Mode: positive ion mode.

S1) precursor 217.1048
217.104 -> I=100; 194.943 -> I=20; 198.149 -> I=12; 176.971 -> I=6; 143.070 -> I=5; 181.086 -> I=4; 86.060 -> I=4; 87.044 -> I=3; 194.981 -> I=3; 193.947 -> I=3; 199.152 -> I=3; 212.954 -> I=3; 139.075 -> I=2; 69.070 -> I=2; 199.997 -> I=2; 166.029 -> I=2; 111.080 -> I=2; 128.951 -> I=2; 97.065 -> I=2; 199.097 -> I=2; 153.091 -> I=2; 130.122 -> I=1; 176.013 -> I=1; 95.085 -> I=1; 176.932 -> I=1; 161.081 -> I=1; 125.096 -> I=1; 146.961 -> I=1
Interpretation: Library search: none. No confident formula. By mass alone: 161.081 C7H13O4+, 143.070 C7H11O3+, 125.096 C8H13O+, 111.080 C7H11O+, 95.085 C7H11+, 86.060 C4H8NO+. Retention time: 127 s.

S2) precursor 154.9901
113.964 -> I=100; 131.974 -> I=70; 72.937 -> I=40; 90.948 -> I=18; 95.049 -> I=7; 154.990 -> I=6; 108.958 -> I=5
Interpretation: Likely inorganic or metal-containing ion. Confidence 0.80. Retention time: 128 s.

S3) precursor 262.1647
87.044 -> I=100 C4H7O2+; 90.977 -> I=83; 238.929 -> I=62; 256.940 -> I=52; 221.078 -> I=45; 209.117 -> I=41 C12H17O3+ loss of 2 H2O + NH3; 99.044 -> I=39 C5H7O2+; 123.080 -> I=30 C8H11O+; 57.070 -> I=29 C4H9+; 95.085 -> I=16 C7H11+; 149.095 -> I=15 C10H13O+; 244.094 -> I=15; 81.070 -> I=14 C6H9+; 81.034 -> I=14 C5H5O+; 91.054 -> I=14 C7H7+; 167.106 -> I=13 C10H15O2+ loss of C2H9NO3; 245.139 -> I=13 C12H21O5+ loss of NH3; 161.096 -> I=13 C11H13O+; 191.107 -> I=12 C12H15O2+ loss of H9NO3; 95.049 -> I=12 C6H7O+; 184.133 -> I=11 C10H18NO2+ loss of C2H6O3; 239.038 -> I=11; 151.075 -> I=11 C9H11O2+; 101.060 -> I=10 C5H9O2+; 97.065 -> I=10 C6H9O+; 197.117 -> I=10 C11H17O3+ loss of CH7NO2; 155.105 -> I=9; 83.049 -> I=9 C5H7O+
Interpretation: Ion C12H24NO5+, likely [M+NH4]+ of C12H20O5; structure open. Confidence 0.79. Retention time: 129 s.

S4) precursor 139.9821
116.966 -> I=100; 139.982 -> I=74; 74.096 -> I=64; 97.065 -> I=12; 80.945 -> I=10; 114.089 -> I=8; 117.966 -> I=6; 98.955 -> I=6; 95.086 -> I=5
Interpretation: Likely inorganic or metal-containing ion. This scan alone may not settle the call. Confidence 0.78. Retention time: 130 s.

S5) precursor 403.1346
403.135 -> I=100 C19H24NaO8+ (precursor); 89.060 -> I=19 C4H9O2+; 87.044 -> I=16 C4H7O2+; 85.028 -> I=6 C4H5O2+; 133.086 -> I=6 C6H13O3+; 123.117 -> I=5 C9H15+; 140.068 -> I=5; 129.054 -> I=5 C6H9O3+; 296.044 -> I=4; 380.882 -> I=4; 207.138 -> I=4 C13H19O2+; 149.060 -> I=4 C9H9O2+; 308.808 -> I=4; 178.207 -> I=4; 400.027 -> I=4; 145.048 -> I=4 C6H9O4+; 62.992 -> I=3; 61.899 -> I=3
Interpretation: Tentative composition C19H24NaO8+. This scan alone may not settle the call. Confidence 0.73. Retention time: 132 s.

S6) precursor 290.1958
139.039 -> I=100 C7H7O3+; 172.133 -> I=99 C9H18NO2+; 244.154 -> I=90 C12H22NO4+ loss of C2H6O; 226.144 -> I=81 C12H20NO3+ loss of C2H8O2; 290.196 -> I=75 C14H28NO5+ (precursor); 154.123 -> I=64 C9H16NO+; 123.044 -> I=64 C7H7O2+; 226.923 -> I=60; 249.157 -> I=57; 201.112 -> I=37 C10H17O4+ loss of C4H11NO; 218.139 -> I=36 C10H20NO4+ loss of C4H8O; 208.133 -> I=30 C12H18NO2+ loss of C2H10O3; 272.148 -> I=25; 256.940 -> I=23; 254.138 -> I=20; 267.883 -> I=18; 165.055 -> I=18; 147.044 -> I=18 C9H7O2+; 200.128 -> I=16 C10H18NO3+ loss of C4H10O2; 224.927 -> I=16; 267.034 -> I=15; 266.974 -> I=9; 227.128 -> I=9 C12H19O4+ loss of C2H9NO; 107.085 -> I=8 C8H11+; 113.059 -> I=8 C6H9O2+; 99.044 -> I=7 C5H7O2+; 95.049 -> I=6 C6H7O+; 207.065 -> I=6
Interpretation: Tentative composition C14H28NO5+. This scan alone may not settle the call. Confidence 0.72. Retention time: 132 s.

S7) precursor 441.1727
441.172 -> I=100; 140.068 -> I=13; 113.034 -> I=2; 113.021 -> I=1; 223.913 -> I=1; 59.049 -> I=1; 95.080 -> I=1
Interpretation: Composition C19H30NaO10+; not identified further. This scan alone may not settle the call. Retention time: 132 s.

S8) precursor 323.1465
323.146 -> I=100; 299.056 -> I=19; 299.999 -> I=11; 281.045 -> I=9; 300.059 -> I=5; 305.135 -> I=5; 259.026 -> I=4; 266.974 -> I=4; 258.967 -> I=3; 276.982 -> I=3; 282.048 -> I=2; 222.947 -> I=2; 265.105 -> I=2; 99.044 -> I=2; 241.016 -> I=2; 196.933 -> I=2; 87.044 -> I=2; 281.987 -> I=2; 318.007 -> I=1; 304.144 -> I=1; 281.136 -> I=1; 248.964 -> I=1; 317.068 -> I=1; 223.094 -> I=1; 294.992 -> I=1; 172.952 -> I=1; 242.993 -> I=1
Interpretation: Tentative composition C15H24NaO6+. This scan alone may not settle the call. Retention time: 133 s.

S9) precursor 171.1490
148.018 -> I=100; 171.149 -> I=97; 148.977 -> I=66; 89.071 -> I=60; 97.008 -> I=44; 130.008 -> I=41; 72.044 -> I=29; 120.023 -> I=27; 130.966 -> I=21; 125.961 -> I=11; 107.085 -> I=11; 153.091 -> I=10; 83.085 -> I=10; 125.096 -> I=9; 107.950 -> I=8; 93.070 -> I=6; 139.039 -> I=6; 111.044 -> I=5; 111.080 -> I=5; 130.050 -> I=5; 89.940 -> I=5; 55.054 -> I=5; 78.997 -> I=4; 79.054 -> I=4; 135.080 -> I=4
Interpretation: Tentative composition C9H19N2O+. This scan alone may not settle the call. Much of the strong signal is not assigned to this ion. Retention time: 133 s.

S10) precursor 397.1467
397.146 -> I=100 C17H26NaO9+ (precursor); 235.094 -> I=16 C11H16NaO4+; 234.086 -> I=16 C11H15NaO4+•; 167.070 -> I=12 C9H11O3+; 185.043 -> I=5 C6H10NaO5+; 140.068 -> I=1; 367.135 -> I=1 C16H24NaO8+ loss of CH2O; 89.060 -> I=1 C4H9O2+; 133.086 -> I=1 C6H13O3+; 366.127 -> I=1
Interpretation: [M+Na]+ of C17H26O9; a weak lead is Dihydrosyringin, COc1cc(CCCO)cc(OC)c1OC1OC(CO)C(O)C(O)C1O or something close to it. Confidence 0.51. Retention time: 133 s.
Ranked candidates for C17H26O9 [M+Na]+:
  0.41 Dihydrosyringin, COc1cc(CCCO)cc(OC)c1OC1OC(CO)C(O)C(O)C1O
  0.59 other

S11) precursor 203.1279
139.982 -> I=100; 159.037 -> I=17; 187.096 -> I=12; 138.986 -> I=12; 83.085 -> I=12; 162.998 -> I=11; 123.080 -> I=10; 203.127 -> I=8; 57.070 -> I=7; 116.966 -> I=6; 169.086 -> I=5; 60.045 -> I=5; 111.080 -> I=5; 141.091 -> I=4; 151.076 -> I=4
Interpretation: Tentative composition C10H19O4+. This scan alone may not settle the call. Much of the strong signal is not assigned to this ion. Retention time: 134 s.

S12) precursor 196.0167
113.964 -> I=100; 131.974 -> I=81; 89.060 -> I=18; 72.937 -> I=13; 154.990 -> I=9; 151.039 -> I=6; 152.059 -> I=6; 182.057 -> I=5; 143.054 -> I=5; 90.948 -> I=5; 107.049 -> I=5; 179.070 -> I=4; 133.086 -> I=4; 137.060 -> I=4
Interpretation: Probably not a sample metabolite as such: iron adduct ion, FeC6H10N3O+. Confidence 0.73. Retention time: 136 s.

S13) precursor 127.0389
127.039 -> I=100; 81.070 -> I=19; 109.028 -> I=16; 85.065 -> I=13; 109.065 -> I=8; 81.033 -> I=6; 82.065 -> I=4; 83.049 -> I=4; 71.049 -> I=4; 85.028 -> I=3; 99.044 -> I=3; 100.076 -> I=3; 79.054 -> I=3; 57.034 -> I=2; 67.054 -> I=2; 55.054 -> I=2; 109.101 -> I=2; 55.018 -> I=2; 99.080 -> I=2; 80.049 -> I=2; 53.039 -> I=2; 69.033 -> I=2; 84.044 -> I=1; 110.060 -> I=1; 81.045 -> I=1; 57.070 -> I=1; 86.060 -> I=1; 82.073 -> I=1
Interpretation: Composition C6H7O3+; not identified further. Retention time: 136 s.

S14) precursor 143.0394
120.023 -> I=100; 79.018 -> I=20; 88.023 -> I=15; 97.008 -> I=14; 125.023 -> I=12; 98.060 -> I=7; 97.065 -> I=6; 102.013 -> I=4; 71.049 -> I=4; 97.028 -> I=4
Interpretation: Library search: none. No confident formula. By mass alone: 98.060 C5H8NO+, 97.065 C6H9O+. Retention time: 137 s.

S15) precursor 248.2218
106.086 -> I=100 C4H12NO2+; 248.222 -> I=14 C13H30NO3+ (precursor); 224.927 -> I=11; 124.087 -> I=9; 57.070 -> I=8 C4H9+; 88.076 -> I=7 C4H10NO+
Interpretation: Ion C13H30NO3+, likely [M+H]+ of C13H29NO3; structure open. Confidence 0.81. Retention time: 137 s.

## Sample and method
Source given for the study: built environment
Acquired on: Q Exactive
Material: vinyl surface swab
Extract: 50% ethanol
Setting: office building
Method: C18 positive ESI Q Exactive Plus
Surface location: floor_addIfOfficeOrLab
Study: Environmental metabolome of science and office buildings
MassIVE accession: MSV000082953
